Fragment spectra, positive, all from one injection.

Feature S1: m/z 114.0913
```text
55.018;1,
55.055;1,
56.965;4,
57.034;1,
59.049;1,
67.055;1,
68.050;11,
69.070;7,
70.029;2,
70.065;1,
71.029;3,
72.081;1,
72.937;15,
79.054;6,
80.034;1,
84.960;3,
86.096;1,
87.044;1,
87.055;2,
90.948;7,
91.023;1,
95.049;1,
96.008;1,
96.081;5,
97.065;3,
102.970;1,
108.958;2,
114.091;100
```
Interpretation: [M+H]+ of C6H11NO; best candidate, uncertain: Caprolactam, OC1=NCCCCC1. RT 1.3 min.

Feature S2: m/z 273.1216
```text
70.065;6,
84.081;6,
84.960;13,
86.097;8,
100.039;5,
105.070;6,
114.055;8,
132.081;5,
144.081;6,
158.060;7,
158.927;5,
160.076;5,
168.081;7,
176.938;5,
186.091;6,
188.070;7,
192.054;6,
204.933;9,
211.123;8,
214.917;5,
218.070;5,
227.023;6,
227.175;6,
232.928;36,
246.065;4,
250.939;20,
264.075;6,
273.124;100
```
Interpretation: Small ions: 144.081 C10H10N+, 132.081 C9H10N+, 114.055 C5H8NO2+, 105.070 C8H9+, 100.039 C4H6NO2+, 86.097 C5H12N+, 84.081 C5H10N+, 70.065 C4H8N+. Possible markers: 86.097 (leucine or isoleucine immonium), 84.081 (lysine or pipecolate immonium), 70.065 (proline immonium). RT 1.4 min.

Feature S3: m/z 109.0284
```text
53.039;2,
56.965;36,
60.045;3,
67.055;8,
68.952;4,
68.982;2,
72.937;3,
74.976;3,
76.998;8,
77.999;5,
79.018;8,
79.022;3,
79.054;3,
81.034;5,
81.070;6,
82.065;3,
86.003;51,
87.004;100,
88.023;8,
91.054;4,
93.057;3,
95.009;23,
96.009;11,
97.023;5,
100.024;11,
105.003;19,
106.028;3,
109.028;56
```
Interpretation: Tentative composition C6H5O2+. Possibly formed in the source. Some main peaks are unassigned, so the spectrum may be mixed. RT 1.4 min.

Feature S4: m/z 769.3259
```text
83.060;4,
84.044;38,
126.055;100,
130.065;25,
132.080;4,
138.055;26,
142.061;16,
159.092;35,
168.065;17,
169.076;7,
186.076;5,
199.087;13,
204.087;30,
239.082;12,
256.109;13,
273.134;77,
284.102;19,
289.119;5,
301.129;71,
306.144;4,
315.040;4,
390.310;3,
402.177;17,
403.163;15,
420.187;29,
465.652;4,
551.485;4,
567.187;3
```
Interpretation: Tentative composition C33H49N6O15+. Confidence 0.59. RT 1.4 min.
Peaks: 84.044 C4H6NO+; 126.055 C6H8NO2+; 130.065 C9H8N+; 138.055 C7H8NO2+; 142.061 C5H8N3O2+; 159.092 C10H11N2+; 168.065 C8H10NO3+; 169.076 C11H9N2+; 186.076 C8H12NO4+; 199.087 C12H11N2O+; 239.082 C14H11N2O2+; 306.144 C15H20N3O4+

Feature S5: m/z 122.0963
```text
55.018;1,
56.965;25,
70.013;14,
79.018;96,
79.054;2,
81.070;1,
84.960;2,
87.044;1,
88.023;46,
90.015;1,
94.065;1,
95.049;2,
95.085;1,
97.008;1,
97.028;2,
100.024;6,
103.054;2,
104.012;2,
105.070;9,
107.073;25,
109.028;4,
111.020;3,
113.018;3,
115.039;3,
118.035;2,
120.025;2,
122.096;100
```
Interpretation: Tentative composition C8H12N+. Another ion of the same compound would help confirm this. Some main peaks are unassigned, so the spectrum may be mixed. RT 1.5 min.

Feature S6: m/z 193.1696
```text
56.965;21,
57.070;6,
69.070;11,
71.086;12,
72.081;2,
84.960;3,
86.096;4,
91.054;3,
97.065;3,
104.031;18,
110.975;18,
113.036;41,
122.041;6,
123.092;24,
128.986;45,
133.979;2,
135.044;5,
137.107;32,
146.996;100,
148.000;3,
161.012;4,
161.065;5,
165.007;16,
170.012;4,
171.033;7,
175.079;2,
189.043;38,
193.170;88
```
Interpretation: Tentative composition C12H21N2+. This scan alone may not settle the call. Some main peaks are unassigned, so the spectrum may be mixed. RT 1.7 min.

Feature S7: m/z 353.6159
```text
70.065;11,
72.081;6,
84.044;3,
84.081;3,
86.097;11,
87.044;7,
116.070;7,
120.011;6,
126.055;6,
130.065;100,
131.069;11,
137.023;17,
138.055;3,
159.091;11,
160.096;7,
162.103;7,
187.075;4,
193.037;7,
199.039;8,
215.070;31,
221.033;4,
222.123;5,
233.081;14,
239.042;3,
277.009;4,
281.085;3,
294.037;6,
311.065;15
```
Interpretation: Small ions: 130.065 C9H8N+, 116.070 C5H10NO2+, 87.044 C4H7O2+, 86.097 C5H12N+, 72.081 C4H10N+, 70.065 C4H8N+. Possible markers: 130.065 (indole methylene). RT 1.7 min.

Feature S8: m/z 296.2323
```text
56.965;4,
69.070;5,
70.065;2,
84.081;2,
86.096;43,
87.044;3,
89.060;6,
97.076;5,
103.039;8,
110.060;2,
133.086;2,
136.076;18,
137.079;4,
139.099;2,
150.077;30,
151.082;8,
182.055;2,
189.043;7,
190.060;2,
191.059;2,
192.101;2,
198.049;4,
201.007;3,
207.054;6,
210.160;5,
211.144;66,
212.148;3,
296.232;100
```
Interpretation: Small ions: 136.076 C8H10NO+, 97.076 C5H9N2+, 89.060 C4H9O2+, 86.096 C5H12N+, 69.070 C5H9+. Possible markers: 136.076 (tyrosine immonium), 86.096 (leucine or isoleucine immonium). RT 1.8 min.

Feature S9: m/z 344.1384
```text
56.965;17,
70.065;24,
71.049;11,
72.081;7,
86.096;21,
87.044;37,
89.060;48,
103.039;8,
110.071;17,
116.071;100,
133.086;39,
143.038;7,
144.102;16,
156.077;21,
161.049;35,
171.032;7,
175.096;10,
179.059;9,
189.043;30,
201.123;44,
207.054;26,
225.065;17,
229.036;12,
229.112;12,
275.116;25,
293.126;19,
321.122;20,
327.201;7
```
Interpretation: Small ions: 116.071 C5H10NO2+, 103.039 C4H7O3+, 89.060 C4H9O2+, 87.044 C4H7O2+, 86.096 C5H12N+, 72.081 C4H10N+, 71.049 C4H7O+, 70.065 C4H8N+. Possible markers: 89.060 (polyethylene glycol unit), 86.096 (leucine or isoleucine immonium), 70.065 (proline immonium). RT 1.8 min.

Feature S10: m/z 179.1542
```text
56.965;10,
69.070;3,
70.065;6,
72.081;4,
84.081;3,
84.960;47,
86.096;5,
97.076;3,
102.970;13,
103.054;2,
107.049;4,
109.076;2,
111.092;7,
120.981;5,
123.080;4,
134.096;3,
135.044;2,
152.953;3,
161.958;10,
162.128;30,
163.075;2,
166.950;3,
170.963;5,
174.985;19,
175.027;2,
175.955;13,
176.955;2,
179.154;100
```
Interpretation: Tentative composition C11H19N2+. Another ion of the same compound would help confirm this. RT 1.9 min.

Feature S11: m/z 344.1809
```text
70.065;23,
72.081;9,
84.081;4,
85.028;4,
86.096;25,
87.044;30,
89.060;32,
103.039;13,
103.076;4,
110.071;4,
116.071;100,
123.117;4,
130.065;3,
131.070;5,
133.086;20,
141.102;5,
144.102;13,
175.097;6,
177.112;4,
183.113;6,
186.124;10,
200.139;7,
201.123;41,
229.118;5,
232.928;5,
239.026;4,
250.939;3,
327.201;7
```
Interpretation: C15H26N3O6+; most likely C15H25N3O6 as [M+H]+. No structure assigned. Likely class: Carboxylic acids and derivatives. Confidence 0.98. RT 2.0 min.
Structure candidates for C15H25N3O6 [M+H]+, most likely first: Asp-Leu-Pro, CC(C)CC(NC(=O)C(N)CC(=O)O)C(=O)N1CCCC1C(=O)O 6%; Asp-Ile-Pro, CCC(C)C(NC(=O)C(N)CC(=O)O)C(=O)N1CCCC1C(=O)O 5%; none of these 89%
Peaks: 70.065 C4H8N+; 72.081 C4H10N+; 85.028 C4H5O2+; 86.096 C5H12N+; 87.044 C4H7O2+; 89.060 C4H9O2+; 103.039 C4H7O3+; 116.071 C5H10NO2+; 131.070 C6H11O3+; 141.102 C7H13N2O+; 144.102 C7H14NO2+; 175.097 C8H15O4+; 177.112 C8H17O4+; 183.113 C9H15N2O2+; 186.124 C8H16N3O2+; 200.139 C9H18N3O2+; 201.123 C9H17N2O3+; 229.118 C10H17N2O4+

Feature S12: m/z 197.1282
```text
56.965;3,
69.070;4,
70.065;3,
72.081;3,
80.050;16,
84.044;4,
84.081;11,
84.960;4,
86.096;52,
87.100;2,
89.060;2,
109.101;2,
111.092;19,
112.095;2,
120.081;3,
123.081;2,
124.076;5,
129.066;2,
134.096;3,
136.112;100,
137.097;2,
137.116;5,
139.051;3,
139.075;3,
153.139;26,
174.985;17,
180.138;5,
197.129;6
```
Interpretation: Tentative composition C10H17N2O2+. Possibly formed in the source. Confidence 0.71. RT 2.0 min.
Peaks: 69.070 C5H9+; 80.050 C5H6N+; 84.044 C4H6NO+; 84.081 C5H10N+; 86.096 C5H12N+; 111.092 C6H11N2+ (loss of C4H6O2); 124.076 C7H10NO+ (loss of C3H7NO); 136.112 C9H14N+ (loss of CH3NO2); 153.139 C9H17N2+ (loss of CO2); 197.129 C10H17N2O2+ (precursor)

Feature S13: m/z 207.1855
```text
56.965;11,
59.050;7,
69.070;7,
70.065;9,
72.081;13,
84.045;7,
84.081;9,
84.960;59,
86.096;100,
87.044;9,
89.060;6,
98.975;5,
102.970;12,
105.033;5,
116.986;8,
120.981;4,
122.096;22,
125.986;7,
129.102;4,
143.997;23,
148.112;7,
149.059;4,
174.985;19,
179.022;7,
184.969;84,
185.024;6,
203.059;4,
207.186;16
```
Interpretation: C13H23N2+; most likely C13H22N2 as [M+H]+. No structure assigned. Some main peaks are unassigned, so the spectrum may be mixed. RT 2.0 min.

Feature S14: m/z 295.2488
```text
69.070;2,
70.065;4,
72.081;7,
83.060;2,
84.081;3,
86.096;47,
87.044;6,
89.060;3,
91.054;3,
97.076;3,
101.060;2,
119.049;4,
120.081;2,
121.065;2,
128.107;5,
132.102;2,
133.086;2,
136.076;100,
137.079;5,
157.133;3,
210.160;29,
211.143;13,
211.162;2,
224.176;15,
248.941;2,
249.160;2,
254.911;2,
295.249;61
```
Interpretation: Small ions: 136.076 C8H10NO+, 87.044 C4H7O2+, 86.096 C5H12N+, 72.081 C4H10N+. Possible markers: 136.076 (tyrosine immonium), 86.096 (leucine or isoleucine immonium). RT 2.0 min.

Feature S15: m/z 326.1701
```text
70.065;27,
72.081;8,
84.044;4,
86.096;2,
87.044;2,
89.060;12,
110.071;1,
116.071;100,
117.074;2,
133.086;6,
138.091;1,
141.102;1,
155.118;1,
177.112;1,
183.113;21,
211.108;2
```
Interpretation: C15H24N3O5+; most likely C15H23N3O5 as [M+H]+. No structure assigned. Likely class: Carboxylic acids and derivatives. Confidence 0.84. RT 2.0 min.
Structure candidates, most likely first: CC(C)C(NC(=O)C1CCC(=O)N1)C(=O)N1CCCC1C(=O)O as [M+H]+ (in silico) 17%; Glu-Val-Pro, CC(C)C(NC(=O)C(N)CCC(=O)O)C(=O)N1CCCC1C(=O)O as [M+H-H2O]+ 8%; none of these 75%
Peaks: 70.065 C4H8N+; 72.081 C4H10N+; 89.060 C4H9O2+; 116.071 C5H10NO2+; 183.113 C9H15N2O2+

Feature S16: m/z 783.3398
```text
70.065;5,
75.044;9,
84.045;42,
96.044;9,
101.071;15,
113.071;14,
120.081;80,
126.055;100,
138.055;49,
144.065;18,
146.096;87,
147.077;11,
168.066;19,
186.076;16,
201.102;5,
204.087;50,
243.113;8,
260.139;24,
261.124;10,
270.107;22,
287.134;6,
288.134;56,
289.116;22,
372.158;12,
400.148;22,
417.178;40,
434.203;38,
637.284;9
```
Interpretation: Small ions: 168.066 C8H10NO3+, 146.096 C10H12N+, 144.065 C6H10NO3+, 138.055 C7H8NO2+, 126.055 C6H8NO2+, 120.081 C8H10N+, 113.071 C5H9N2O+, 101.071 C4H9N2O+, 96.044 C5H6NO+, 84.045 C4H6NO+, 75.044 C3H7O2+. Possible markers: 120.081 (phenylalanine immonium), 84.045 (glutamate or glutamine fragment). RT 2.1 min.

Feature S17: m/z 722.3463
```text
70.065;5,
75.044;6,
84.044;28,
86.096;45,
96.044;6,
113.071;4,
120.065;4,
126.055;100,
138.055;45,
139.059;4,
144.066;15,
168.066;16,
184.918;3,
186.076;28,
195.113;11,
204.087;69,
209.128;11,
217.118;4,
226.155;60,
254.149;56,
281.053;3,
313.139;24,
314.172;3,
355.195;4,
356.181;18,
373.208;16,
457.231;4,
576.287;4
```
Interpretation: Small ions: 168.066 C8H10NO3+, 144.066 C6H10NO3+, 138.055 C7H8NO2+, 126.055 C6H8NO2+, 86.096 C5H12N+, 84.044 C4H6NO+, 75.044 C3H7O2+, 70.065 C4H8N+. Possible markers: 86.096 (leucine or isoleucine immonium), 84.044 (glutamate or glutamine fragment). RT 2.1 min.

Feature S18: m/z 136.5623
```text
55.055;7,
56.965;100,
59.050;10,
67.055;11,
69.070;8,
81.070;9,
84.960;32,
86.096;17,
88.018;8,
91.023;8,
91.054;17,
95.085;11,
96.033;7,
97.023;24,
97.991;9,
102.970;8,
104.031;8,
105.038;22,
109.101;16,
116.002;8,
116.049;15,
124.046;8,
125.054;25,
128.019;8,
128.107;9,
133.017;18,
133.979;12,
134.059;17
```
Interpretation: Not annotated. RT 2.1 min.

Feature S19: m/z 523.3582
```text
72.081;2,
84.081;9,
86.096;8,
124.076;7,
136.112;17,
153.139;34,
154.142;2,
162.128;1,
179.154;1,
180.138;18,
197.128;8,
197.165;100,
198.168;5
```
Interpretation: Tentative formulas, best first: C25H51N2O9+ (score 0.49, explains 92%). Small ions: 153.139 C9H17N2+, 136.112 C9H14N+, 86.096 C5H12N+, 84.081 C5H10N+. RT 2.2 min.

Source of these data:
Sample origin: Homo sapiens
MS platform: Q Exactive
Study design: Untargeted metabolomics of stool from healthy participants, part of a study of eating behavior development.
Sample: clinical group: healthy; material: stool; extract: ethanol-water (9:1); method: C18 RP-UHPLC, Q Exactive, positive mode
Project: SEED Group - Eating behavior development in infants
